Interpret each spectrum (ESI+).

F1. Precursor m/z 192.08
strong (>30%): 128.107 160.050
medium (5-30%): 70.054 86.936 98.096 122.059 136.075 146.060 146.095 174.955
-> No formula scored well. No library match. Eluted at 3.4 min.

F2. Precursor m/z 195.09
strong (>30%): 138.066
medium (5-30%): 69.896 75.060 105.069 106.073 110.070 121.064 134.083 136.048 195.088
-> No formula scored well. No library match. Eluted at 3.9 min.

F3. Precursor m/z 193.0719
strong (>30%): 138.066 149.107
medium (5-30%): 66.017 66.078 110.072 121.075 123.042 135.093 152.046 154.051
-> No formula scored well. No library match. Eluted at 3.2 min.

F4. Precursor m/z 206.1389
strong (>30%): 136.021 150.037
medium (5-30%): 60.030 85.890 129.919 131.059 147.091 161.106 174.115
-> No formula scored well. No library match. Eluted at 3.2 min.

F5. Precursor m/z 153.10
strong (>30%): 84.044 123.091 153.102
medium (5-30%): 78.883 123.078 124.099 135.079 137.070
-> No formula scored well. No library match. Eluted at 3.4 min.

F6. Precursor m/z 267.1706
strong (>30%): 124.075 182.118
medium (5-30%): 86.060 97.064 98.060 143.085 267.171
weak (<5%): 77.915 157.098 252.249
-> No formula scored well. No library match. Eluted at 3.5 min.

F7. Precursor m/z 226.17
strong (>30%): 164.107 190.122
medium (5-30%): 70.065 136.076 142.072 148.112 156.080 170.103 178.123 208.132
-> No formula scored well. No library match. Eluted at 3.6 min.

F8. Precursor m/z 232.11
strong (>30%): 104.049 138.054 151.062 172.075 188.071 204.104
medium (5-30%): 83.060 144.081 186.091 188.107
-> No formula scored well. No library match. Eluted at 3.5 min.

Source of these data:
Mass spectrometer: LTQ Orbitrap XL
Study design: Non-target screening of polar organic contaminants in Swiss wastewater effluent using high resolution MS/MS.
Preparation in this study: LC-HRMS/MS on LTQ Orbitrap XL, positive electrospray ionization mode.
Sample metadata: material: wastewater effluent; method: positive mode, LTQ Orbitrap XL
Dataset: Characterising Swiss Wastewater with HR-MS/MS 2014
